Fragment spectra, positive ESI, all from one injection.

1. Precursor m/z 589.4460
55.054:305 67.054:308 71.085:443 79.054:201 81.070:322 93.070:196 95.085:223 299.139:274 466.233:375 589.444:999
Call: Ion formula C36H61O6+; adduct and structure open. This scan alone may not settle the call. RT 7.5 min.

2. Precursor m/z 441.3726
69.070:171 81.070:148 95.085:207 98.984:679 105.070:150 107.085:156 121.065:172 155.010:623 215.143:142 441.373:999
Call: Ion formula C30H49O2+; adduct and structure open. This scan alone may not settle the call. RT 9.2 min.
Ranked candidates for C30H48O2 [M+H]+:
- 6% 11-oxo-beta-amyrin, CC1(C)CCC2(C)CCC3(C)C(=CC(=O)C4C5(C)CCC(O)C(C)(C)C5CCC43C)C2C1
- 5% Soyaspongenol C, CC1(C)C=CC2(C)CCC3(C)C(=CCC4C5(C)CCC(O)C(C)(CO)C5CCC43C)C2C1
- 89% something else

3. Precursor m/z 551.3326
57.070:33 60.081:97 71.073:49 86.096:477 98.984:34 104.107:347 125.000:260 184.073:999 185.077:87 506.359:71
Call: Low-mass fragments fit 104.107 C5H14NO+, 86.096 C5H12N+, 60.081 C3H10N+. Possible markers: 104.107 (choline). RT 8.3 min.

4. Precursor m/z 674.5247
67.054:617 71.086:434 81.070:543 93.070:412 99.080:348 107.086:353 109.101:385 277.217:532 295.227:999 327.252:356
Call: Low-mass fragments fit 81.070 C6H9+, 71.086 C5H11+, 67.054 C5H7+. RT 7.9 min.

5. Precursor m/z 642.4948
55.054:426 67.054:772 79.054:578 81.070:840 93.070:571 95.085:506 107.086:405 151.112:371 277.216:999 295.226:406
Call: Tentative formulas, best first: C36H68NO8+ (100% of fragment height). Low-mass fragments fit 81.070 C6H9+, 79.054 C6H7+, 67.054 C5H7+. RT 7.9 min.

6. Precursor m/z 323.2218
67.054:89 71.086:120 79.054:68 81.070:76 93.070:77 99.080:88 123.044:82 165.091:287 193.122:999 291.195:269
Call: Ion C19H31O4+, likely [M+H]+ of C19H30O4; structure open. RT 8.1 min.

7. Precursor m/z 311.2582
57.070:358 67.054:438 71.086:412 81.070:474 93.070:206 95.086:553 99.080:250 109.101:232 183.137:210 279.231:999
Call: A weak lead: FA 18:2;O methyl ester, C19H34O3, [M+H]+. RT 8.6 min.

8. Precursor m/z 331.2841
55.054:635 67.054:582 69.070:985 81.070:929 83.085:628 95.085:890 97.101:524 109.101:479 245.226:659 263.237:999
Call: [M+H]+ of C19H38O4; a weak lead is methyl 10,18-dihydroxyoctadecanoate, COC(=O)CCCCCCCCC(O)CCCCCCCCO or something close to it. Class: Fatty Acyls. RT 7.3 min.
Ranked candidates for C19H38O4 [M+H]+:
- 18% methyl 9,18-dihydroxyoctadecanoate, COC(=O)CCCCCCCC(O)CCCCCCCCCO
- 16% methyl 10,18-dihydroxyoctadecanoate, COC(=O)CCCCCCCCC(O)CCCCCCCCO
- 4% methyl 9,10-dihydroxyoctadecanoate, CCCCCCCCC(O)C(O)CCCCCCCC(=O)OC
- 62% something else

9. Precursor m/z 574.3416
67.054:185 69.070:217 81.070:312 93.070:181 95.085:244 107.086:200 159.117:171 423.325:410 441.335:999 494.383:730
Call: Tentative formulas, best first: C29H54NO6P2+ (100% of fragment height). Low-mass fragments fit 95.085 C7H11+, 81.070 C6H9+, 69.070 C5H9+. RT 7.2 min.

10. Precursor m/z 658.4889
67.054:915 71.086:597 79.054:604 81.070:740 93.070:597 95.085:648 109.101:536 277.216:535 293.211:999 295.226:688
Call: Tentative composition C36H68NO9+. This ion alone may not settle the call. RT 7.6 min.

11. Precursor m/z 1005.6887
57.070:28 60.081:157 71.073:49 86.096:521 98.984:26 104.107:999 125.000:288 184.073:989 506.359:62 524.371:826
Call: Low-mass fragments fit 104.107 C5H14NO+, 86.096 C5H12N+, 60.081 C3H10N+. Possible markers: 104.107 (choline). RT 8.3 min.

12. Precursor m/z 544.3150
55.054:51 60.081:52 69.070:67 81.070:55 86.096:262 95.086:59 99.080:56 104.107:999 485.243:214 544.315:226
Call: Tentative formulas, best first: C24H50NO10S+ (94% of fragment height). Low-mass fragments fit 104.107 C5H14NO+, 86.096 C5H12N+, 69.070 C5H9+. Possible markers: 104.107 (choline). RT 8.0 min.

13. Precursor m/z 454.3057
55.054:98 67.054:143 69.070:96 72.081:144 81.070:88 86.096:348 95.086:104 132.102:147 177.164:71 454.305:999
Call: Tentative formulas, best first: C27H40N3O3+ (75% of fragment height). Top candidate: [M+H]+ of C27H39N3O3. Low-mass fragments fit 132.102 C6H14NO2+, 86.096 C5H12N+, 72.081 C4H10N+. Possible markers: 86.096 (leucine or isoleucine immonium). RT 8.7 min.

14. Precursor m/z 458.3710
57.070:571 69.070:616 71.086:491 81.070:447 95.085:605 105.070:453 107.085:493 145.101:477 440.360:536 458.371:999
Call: Ion formula C30H49O3+; adduct and structure open. The selected precursor is its M+1 isotope peak. RT 8.6 min.

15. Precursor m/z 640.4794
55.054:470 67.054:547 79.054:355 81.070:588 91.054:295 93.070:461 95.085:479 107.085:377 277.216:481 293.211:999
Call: Ion C36H66NO8+, likely [M+NH4]+ of C36H62O8; structure open. RT 8.1 min.

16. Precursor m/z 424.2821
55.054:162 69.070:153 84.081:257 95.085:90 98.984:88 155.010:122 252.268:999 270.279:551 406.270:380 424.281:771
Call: Ion C20H43NO6P+, likely [M+H]+ of C20H42NO6P; structure open. Class: Glycerophospholipids. RT 7.5 min.

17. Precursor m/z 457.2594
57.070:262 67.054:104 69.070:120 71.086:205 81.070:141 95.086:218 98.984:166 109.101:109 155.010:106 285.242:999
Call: Tentative formulas, best first: C22H42NaO6S+ (93% of fragment height). Low-mass fragments fit 95.086 C7H11+, 71.086 C5H11+, 57.070 C4H9+. RT 8.2 min.

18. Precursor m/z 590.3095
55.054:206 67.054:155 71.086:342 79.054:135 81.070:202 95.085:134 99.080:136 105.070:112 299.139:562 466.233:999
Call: Tentative formulas, best first: C27H48N3O9S+ (96% of fragment height). Low-mass fragments fit 81.070 C6H9+, 71.086 C5H11+, 55.054 C4H7+. RT 7.5 min.

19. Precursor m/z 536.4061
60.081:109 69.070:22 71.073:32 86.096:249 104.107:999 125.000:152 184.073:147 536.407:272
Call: Probably LPC O-20:1, C28H58NO6P, as [M+H]+. RT 8.6 min.

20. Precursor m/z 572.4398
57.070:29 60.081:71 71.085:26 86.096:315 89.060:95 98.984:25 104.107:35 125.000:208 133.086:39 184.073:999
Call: Tentative formulas, best first: C32H59N3NaO4+ (98% of fragment height). Low-mass fragments fit 89.060 C4H9O2+, 86.096 C5H12N+, 60.081 C3H10N+. RT 7.7 min.

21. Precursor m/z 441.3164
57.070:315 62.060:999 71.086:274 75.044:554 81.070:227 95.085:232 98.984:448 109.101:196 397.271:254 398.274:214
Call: Low-mass fragments fit 75.044 C3H7O2+, 62.060 C2H8NO+, 57.070 C4H9+. RT 7.9 min.

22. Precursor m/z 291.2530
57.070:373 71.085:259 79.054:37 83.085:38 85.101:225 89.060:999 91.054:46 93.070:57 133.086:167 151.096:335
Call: [M+H]+ of C16H34O4; a weak lead is 2-[2-(2-decoxyethoxy)ethoxy]ethanol, CCCCCCCCCCOCCOCCOCCO or something close to it. Class: Organooxygen compounds. RT 7.6 min.
Ranked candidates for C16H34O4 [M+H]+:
- 53% 2-[2-(2-decoxyethoxy)ethoxy]ethanol, CCCCCCCCCCOCCOCCOCCO
- 4% 2-[2-(2-decan-2-yloxyethoxy)ethoxy]ethanol, CCCCCCCCC(C)OCCOCCOCCO
- 43% something else

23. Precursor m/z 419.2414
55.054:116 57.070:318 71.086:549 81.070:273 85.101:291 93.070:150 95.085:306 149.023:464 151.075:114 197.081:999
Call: Tentative composition C24H35O6+. RT 7.7 min.

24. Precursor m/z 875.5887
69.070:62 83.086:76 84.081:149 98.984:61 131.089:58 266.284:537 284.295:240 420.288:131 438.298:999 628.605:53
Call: Tentative composition C42H89N2O12P2+. RT 7.8 min.

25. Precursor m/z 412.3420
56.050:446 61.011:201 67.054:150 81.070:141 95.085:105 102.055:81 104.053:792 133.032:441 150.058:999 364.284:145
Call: Ion formula C24H46NO4+; adduct and structure open. This scan alone may not settle the call. Much of the strong signal is not assigned to this ion. RT 8.5 min.

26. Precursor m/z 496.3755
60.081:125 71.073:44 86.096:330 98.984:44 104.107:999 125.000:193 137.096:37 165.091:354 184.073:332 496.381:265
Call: A weak lead: LPC O-17:0, C25H54NO6P, [M+H]+. RT 8.2 min.

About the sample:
Organism: Mus musculus
Instrument: Q Exactive
Data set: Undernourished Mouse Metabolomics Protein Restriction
